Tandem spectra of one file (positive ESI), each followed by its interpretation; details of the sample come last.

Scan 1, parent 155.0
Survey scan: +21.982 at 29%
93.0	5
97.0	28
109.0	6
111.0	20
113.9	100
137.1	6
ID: Reads as inorganic or metal-containing ion. A better scan would help confirm this. Retention 1.8 min. Energy setting: 35.

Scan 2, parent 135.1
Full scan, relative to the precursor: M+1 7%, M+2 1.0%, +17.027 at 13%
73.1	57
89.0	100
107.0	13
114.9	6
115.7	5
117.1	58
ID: Best ion formula, uncertain: C6H15O3+. This spectrum alone may not be enough to confirm it. Retention 3.0 min. Energy setting: 35.

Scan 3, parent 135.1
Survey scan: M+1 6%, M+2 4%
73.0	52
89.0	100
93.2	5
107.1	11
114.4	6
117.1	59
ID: Best ion formula, uncertain: C6H15O3+. This spectrum alone may not be enough to confirm it. Retention 0.4 min. Energy setting: 35.

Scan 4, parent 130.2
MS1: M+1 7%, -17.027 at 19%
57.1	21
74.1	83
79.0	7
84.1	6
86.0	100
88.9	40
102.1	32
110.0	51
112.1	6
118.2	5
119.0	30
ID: Best ion formula, uncertain: C8H20N+. This spectrum alone may not be enough to confirm it. Retention 1.6 min. Energy setting: 35.

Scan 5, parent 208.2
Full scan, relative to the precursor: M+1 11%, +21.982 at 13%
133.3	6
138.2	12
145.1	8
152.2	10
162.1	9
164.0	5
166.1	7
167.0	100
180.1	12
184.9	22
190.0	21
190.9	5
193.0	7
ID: Best ion formula, uncertain: C10H26NO3+. This spectrum alone may not be enough to confirm it. Retention 3.0 min. Energy setting: 35.

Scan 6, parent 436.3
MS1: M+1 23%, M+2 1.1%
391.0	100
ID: Best ion formula, uncertain: C26H46NO4+. This spectrum alone may not be enough to confirm it. Retention 1.6 min. Energy setting: 35.

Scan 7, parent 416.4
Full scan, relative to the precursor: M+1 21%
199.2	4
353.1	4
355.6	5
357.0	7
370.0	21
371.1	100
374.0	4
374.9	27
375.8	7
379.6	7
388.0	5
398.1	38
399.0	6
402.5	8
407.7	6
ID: Best ion formula, uncertain: C24H50NO4+. This spectrum alone may not be enough to confirm it. Retention 2.9 min. Energy setting: 35.

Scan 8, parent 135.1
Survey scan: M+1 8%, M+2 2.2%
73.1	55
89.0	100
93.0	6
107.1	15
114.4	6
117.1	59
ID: Best ion formula, uncertain: C6H15O3+. This spectrum alone may not be enough to confirm it. Retention 1.6 min. Energy setting: 35.

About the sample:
Listed for the study as a whole: Physcomitrium patens, blank sample
Mass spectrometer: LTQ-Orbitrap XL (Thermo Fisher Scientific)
Run details: strain: Gransden; treatment: control; tissue: gametophore; organism: Physcomitrium patens
Dataset: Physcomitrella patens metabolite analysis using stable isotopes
